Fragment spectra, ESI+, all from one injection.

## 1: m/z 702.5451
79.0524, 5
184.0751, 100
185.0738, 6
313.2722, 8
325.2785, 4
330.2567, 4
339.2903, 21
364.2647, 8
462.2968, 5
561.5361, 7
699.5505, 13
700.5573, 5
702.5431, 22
Tentative composition C39H77NO7P+. Retention 808 s.
Peaks: 702.5431 precursor | 561.5361 C34H74O3P+ (C5H3NO4 lost) | 462.2968 C23H45NO6P+ | 339.2903 C21H39O3+

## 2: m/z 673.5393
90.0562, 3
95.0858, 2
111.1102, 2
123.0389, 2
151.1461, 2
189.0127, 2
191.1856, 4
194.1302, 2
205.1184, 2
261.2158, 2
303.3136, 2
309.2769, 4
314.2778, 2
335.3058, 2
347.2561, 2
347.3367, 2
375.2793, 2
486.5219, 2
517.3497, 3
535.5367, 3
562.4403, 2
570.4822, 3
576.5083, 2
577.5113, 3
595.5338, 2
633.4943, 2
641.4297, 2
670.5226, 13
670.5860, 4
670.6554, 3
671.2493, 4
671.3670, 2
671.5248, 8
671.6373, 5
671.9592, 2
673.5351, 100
By mass alone: 95.0858 C7H11+, 90.0562 C3H8NO2+. Retention 808 s.

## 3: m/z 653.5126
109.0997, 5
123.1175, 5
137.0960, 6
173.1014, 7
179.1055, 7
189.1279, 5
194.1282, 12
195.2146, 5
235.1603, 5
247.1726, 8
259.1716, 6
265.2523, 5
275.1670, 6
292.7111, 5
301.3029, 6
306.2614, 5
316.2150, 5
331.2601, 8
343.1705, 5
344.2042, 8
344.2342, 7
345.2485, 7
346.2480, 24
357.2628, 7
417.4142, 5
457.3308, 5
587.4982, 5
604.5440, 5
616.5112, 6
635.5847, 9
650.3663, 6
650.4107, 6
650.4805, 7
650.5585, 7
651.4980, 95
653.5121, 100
Tentative composition C40H70NaO5+. This ion alone may not settle the call. Retention 810 s.

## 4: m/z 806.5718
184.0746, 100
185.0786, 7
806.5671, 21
C46H81NO8P+; most likely C46H80NO8P as [M+H]+. No structure assigned. Likely class: Glycerophospholipids. Retention 811 s.
Peaks: 806.5671 precursor | 184.0746 C5H15NO4P+

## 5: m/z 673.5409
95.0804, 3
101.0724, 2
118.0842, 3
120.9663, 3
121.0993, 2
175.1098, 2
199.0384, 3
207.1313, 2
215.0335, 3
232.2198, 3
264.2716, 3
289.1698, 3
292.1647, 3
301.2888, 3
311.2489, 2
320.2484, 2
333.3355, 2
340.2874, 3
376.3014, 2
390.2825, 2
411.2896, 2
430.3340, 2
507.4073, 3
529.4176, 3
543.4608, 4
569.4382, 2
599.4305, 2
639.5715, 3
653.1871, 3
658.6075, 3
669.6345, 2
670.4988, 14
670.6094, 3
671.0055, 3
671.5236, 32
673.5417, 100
Tentative composition C42H73O6+. This scan alone may not settle the call. Retention 811 s.

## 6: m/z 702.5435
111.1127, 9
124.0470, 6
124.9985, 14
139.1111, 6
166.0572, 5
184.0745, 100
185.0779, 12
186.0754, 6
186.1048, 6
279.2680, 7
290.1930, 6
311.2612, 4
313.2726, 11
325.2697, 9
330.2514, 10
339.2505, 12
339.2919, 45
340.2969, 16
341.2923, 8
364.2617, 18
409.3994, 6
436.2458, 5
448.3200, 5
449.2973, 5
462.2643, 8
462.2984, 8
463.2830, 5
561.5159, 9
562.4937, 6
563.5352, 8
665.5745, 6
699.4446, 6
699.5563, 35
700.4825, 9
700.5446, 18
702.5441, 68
Tentative composition C39H77NO7P+. Retention 811 s.
Peaks: 702.5441 precursor | 562.4937 C32H69NO4P+ (C7H8O3 lost) | 463.2830 C23H44O7P+ | 462.2984 C23H45NO6P+ | 462.2643 C22H41NO7P+ | 448.3200 C23H47NO5P+ | 436.2458 C20H39NO7P+ | 364.2617 C18H39NO4P+ | 339.2919 C21H39O3+ | 313.2726 C19H37O3+ | 290.1930 C21H24N+ | 279.2680 C19H35O+ | 186.0754 C8H12NO4+ | 184.0745 C5H15NO4P+ | 139.1111 C9H15O+

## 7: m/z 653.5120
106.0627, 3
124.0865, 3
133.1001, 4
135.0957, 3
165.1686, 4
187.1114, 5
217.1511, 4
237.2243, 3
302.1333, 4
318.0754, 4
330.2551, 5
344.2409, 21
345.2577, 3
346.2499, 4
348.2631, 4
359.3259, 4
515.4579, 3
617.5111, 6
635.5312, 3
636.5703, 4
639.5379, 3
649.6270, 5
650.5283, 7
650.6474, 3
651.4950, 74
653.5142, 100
Tentative composition C40H70NaO5+. This ion alone may not settle the call. Retention 811 s.

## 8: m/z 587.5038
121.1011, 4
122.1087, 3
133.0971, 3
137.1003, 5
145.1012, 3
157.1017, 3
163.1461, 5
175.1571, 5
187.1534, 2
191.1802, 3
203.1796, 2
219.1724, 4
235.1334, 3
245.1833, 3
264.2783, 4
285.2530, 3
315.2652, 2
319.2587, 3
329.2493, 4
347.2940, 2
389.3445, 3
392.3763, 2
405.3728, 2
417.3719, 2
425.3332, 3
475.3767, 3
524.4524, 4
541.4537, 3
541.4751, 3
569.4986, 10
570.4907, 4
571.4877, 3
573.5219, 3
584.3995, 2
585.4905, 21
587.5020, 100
Tentative composition C38H67O4+. This scan alone may not settle the call. Retention 814 s.

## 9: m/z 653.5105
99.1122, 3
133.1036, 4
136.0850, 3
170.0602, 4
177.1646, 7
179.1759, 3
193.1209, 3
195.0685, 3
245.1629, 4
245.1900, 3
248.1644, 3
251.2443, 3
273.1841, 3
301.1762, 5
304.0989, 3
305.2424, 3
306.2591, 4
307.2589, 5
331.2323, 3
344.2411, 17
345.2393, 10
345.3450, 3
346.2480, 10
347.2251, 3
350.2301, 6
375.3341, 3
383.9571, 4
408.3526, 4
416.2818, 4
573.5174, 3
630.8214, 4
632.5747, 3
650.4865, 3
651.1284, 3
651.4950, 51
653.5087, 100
Tentative composition C40H70NaO5+. This ion alone may not settle the call. Retention 814 s.

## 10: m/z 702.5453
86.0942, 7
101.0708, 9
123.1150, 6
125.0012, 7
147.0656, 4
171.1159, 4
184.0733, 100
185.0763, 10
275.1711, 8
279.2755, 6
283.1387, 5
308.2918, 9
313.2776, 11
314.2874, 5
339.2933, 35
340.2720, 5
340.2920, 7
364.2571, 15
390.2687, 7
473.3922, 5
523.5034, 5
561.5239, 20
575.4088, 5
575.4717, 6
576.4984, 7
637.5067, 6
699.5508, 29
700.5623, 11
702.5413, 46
Tentative composition C39H77NO7P+. Retention 815 s.
Peaks: 702.5413 precursor | 576.4984 C36H66NO4+ (C3H11O3P lost) | 575.4088 C31H60O7P+ (C8H17N lost) | 561.5239 C37H69O3+ (C2H8NO4P lost) | 339.2933 C24H37N+• | 314.2874 C22H36N+ | 313.2776 C22H35N+• | 184.0733 C5H15NO4P+ | 147.0656 C6H11O4+ | 125.0012 C2H6O4P+

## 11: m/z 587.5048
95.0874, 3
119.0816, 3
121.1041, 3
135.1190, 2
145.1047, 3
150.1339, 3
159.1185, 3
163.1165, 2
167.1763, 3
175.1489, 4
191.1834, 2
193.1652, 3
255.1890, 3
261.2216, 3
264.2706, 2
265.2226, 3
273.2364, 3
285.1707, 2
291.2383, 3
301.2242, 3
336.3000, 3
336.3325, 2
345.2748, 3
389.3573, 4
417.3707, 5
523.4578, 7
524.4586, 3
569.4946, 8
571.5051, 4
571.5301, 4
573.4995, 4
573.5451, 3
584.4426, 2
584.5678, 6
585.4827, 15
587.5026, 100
Tentative composition C38H67O4+. This scan alone may not settle the call. Retention 816 s.

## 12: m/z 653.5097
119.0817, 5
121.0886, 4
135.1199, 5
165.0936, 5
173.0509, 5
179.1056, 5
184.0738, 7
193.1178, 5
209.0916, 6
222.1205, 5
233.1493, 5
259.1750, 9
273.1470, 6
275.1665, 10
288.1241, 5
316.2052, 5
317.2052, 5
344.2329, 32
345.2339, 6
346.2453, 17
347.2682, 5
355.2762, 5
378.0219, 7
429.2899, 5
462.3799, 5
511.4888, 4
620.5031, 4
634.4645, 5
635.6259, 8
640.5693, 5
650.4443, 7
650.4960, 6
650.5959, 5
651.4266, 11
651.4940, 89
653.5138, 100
Tentative composition C40H70NaO5+. This ion alone may not settle the call. Retention 818 s.

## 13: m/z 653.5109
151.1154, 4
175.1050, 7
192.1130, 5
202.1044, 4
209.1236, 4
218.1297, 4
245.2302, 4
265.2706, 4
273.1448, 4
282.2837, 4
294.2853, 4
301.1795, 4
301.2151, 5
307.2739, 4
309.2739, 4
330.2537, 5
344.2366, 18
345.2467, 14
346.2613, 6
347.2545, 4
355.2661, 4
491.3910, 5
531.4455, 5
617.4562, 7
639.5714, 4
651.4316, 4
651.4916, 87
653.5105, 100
Tentative composition C40H70NaO5+. This ion alone may not settle the call. Retention 819 s.

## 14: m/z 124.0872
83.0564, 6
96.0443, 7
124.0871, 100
Tentative composition C6H10N3+. This scan alone may not settle the call. Retention 821 s.

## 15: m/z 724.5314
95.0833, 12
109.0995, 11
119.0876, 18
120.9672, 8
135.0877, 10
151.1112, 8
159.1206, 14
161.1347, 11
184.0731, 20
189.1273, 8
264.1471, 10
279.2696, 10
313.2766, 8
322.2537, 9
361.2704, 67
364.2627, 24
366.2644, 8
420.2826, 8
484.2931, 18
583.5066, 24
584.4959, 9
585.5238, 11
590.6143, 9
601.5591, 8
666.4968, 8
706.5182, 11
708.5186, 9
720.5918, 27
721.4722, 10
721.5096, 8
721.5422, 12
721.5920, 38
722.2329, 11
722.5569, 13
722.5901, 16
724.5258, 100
Tentative composition C41H75NO7P+. Retention 823 s.

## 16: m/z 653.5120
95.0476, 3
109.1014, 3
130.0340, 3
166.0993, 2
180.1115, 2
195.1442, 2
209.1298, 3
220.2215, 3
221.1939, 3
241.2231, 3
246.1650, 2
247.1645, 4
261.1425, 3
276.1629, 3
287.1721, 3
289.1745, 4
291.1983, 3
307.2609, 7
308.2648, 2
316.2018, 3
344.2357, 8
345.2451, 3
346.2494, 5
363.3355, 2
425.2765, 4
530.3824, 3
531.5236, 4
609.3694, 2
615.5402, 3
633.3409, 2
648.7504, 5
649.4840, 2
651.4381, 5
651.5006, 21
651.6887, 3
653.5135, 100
Tentative composition C40H70NaO5+. This ion alone may not settle the call. Retention 824 s.

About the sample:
Organism: Mus musculus
MS platform: maXis
Preparation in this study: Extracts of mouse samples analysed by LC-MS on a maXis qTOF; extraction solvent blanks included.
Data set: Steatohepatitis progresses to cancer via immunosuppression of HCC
